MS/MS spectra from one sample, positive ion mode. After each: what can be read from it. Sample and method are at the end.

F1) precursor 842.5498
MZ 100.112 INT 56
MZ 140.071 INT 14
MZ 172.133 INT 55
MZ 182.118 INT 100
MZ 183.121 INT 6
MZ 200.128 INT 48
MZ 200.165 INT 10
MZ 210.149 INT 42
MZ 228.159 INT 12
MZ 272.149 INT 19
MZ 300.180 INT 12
Fragments with one fitting formula: 172.133 C9H18NO2+, 140.071 C7H10NO2+, 100.112 C6H14N+. Retention time: 393 s.

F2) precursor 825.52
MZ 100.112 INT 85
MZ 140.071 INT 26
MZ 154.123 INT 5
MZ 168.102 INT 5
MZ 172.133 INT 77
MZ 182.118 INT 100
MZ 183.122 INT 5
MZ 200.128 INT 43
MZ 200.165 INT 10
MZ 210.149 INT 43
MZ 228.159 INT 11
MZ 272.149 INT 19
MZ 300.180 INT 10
Fragments with one fitting formula: 172.133 C9H18NO2+, 140.071 C7H10NO2+, 100.112 C6H14N+. Retention time: 393 s.

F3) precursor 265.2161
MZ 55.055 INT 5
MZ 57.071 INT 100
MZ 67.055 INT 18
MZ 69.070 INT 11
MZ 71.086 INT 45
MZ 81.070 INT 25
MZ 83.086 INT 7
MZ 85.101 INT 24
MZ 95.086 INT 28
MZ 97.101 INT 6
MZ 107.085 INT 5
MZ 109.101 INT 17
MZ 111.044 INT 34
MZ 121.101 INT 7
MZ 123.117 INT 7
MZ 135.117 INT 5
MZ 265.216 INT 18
Fragments with one fitting formula: 123.117 C9H15+, 111.044 C6H7O2+, 109.101 C8H13+, 107.085 C8H11+, 97.101 C7H13+, 95.086 C7H11+, 85.101 C6H13+, 83.086 C6H11+, 81.070 C6H9+, 71.086 C5H11+, 69.070 C5H9+, 67.055 C5H7+, 55.055 C4H7+. Retention time: 395 s.

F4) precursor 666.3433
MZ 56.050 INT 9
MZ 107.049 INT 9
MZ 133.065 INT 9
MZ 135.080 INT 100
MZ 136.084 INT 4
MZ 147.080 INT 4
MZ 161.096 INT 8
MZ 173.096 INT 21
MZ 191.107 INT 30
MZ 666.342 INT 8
Fragments with one fitting formula: 135.080 C9H11O+, 107.049 C7H7O+. Retention time: 396 s.

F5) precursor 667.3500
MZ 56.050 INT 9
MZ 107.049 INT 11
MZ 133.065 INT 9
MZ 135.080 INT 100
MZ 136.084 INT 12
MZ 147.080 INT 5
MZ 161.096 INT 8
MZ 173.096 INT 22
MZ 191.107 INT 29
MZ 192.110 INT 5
Fragments with one fitting formula: 161.096 C11H13O+, 135.080 C9H11O+, 107.049 C7H7O+. Retention time: 396 s.

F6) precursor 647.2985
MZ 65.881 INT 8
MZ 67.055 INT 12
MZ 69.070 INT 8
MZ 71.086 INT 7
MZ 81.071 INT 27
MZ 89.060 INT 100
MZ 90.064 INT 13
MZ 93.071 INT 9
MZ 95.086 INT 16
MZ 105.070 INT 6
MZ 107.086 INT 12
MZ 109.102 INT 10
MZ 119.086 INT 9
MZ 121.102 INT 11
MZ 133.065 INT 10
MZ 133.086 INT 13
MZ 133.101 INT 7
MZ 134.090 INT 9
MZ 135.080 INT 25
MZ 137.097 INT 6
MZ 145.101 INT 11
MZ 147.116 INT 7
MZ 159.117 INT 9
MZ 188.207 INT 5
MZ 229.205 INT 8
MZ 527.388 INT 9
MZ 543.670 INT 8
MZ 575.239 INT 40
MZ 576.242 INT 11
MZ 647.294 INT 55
Fragments with one fitting formula: 159.117 C12H15+, 145.101 C11H13+, 135.080 C9H11O+, 119.086 C9H11+, 109.102 C8H13+, 107.086 C8H11+, 105.070 C8H9+, 95.086 C7H11+, 93.071 C7H9+, 89.060 C4H9O2+, 81.071 C6H9+, 71.086 C5H11+, 69.070 C5H9+, 67.055 C5H7+. Retention time: 396 s.

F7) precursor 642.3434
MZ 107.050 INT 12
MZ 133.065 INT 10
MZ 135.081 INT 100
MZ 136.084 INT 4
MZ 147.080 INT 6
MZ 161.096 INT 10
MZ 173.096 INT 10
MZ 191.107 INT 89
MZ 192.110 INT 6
Fragments with one fitting formula: 135.081 C9H11O+, 107.050 C7H7O+. Retention time: 397 s.

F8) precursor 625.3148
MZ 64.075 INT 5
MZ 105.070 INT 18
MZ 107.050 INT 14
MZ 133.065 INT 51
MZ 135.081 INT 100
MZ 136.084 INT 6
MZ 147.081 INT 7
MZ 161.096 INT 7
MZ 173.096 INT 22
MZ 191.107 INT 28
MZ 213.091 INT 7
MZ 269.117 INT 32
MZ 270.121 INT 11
Fragments with one fitting formula: 135.081 C9H11O+, 107.050 C7H7O+, 105.070 C8H9+. Retention time: 397 s.

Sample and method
Source: Euphorbiaceae
Acquired on: Q-Exactive Plus
Study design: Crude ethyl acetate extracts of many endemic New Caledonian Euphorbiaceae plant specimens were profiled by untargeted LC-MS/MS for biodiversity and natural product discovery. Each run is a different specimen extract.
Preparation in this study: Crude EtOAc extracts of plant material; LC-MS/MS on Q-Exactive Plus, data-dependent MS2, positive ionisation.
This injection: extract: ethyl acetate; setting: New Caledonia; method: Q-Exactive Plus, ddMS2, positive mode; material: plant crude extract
Title: New Caledonian Euphorbiaceae part2
MassIVE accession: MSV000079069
